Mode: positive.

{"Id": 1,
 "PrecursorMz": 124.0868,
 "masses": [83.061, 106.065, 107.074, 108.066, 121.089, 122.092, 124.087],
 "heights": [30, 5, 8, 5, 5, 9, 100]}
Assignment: Composition C6H10N3+; not identified further. It comes off at 13.2 min.

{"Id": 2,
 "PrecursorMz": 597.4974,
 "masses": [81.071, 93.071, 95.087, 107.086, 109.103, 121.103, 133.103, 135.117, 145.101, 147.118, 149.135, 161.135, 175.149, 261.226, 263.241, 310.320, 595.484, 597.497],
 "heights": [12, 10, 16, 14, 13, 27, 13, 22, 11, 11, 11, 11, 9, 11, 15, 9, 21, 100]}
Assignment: Small ions: 147.118 C11H15+, 145.101 C11H13+, 135.117 C10H15+, 107.086 C8H11+. It comes off at 11.9 min.

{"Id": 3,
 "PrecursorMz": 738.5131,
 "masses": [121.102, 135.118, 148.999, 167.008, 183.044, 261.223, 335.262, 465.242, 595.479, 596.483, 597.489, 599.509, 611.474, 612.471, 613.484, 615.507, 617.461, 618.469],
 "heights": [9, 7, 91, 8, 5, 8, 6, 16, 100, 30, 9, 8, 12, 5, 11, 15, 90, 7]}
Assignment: Tentative composition C41H73NO8P+. It comes off at 11.5 min.

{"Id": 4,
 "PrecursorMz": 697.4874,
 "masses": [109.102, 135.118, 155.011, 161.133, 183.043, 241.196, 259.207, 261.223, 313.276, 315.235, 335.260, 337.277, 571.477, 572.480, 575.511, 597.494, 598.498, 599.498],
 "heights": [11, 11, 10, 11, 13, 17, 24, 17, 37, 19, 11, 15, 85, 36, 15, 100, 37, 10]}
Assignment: Small ions: 161.133 C12H17+, 109.102 C8H13+. It comes off at 11.2 min.

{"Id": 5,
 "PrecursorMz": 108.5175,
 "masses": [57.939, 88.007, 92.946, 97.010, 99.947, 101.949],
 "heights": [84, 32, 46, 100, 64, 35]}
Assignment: Likely inorganic or metal-containing ion. A better scan would help confirm this. It comes off at 13.2 min.

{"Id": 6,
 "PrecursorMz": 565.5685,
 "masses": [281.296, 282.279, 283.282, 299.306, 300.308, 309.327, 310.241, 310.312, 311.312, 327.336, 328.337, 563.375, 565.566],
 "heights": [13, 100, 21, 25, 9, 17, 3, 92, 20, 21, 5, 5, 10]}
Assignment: [M+H]+ of C36H72N2O2; a weak lead is N-[2-(hexadecanoylamino)ethyl]octadecanamide, CCCCCCCCCCCCCCCCCC(=O)NCCNC(=O)CCCCCCCCCCCCCCC or something close to it. Class: Fatty Acyls. It comes off at 13.1 min.
Possible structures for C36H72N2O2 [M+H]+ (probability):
  N-[2-(hexadecanoylamino)ethyl]octadecanamide, CCCCCCCCCCCCCCCCCC(=O)NCCNC(=O)CCCCCCCCCCCCCCC, p=64%
  not listed, p=36%
Fragment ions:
  281.296 = C18H37N2+
  282.279 = C18H36NO+
  299.306 = C18H39N2O+
  309.327 = C20H41N2+
  310.312 = C20H40NO+
  327.336 = C20H43N2O+
  565.566 = C36H73N2O2+ (precursor)

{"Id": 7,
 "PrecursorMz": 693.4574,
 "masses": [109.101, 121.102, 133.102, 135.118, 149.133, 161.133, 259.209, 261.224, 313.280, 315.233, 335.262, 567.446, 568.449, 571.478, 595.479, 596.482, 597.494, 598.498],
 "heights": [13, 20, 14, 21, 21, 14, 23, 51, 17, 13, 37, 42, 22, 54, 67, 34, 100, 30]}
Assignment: Tentative composition C37H66NaO10+. This spectrum alone may not be enough to confirm it. Some main peaks are unassigned, so the spectrum may be mixed. It comes off at 11.2 min.

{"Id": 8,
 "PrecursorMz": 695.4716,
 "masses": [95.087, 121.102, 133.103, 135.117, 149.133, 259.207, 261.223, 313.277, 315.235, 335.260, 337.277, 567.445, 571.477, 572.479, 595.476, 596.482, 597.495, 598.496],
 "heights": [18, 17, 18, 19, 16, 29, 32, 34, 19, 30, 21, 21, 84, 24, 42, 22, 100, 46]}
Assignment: Losses from the precursor: H3PO4 to 597.495. Small ions: 149.133 C11H17+, 135.117 C10H15+, 121.102 C9H13+. It comes off at 11.2 min.

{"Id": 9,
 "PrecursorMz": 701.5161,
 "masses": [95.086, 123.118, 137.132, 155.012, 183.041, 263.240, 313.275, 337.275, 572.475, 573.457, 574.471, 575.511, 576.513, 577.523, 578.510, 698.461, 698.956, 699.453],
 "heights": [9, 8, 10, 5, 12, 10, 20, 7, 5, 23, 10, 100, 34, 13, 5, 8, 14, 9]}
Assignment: Composition C39H74O8P+; not identified further. It comes off at 11.1 min.

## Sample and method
Source given for the study: food metagenome
Mass spectrometer: maXis
Setting: solid material, frozen
Material: Kohlrabi_raw
Food category: food_source_plant
Extract: ethanol-water (19:1)
Method: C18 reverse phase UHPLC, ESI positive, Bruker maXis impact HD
Dataset: GFOP - Food - Beverage - Data set 1
Keywords: GFOP, Food, Beverage, FoodOmics, untargeted metabolomics
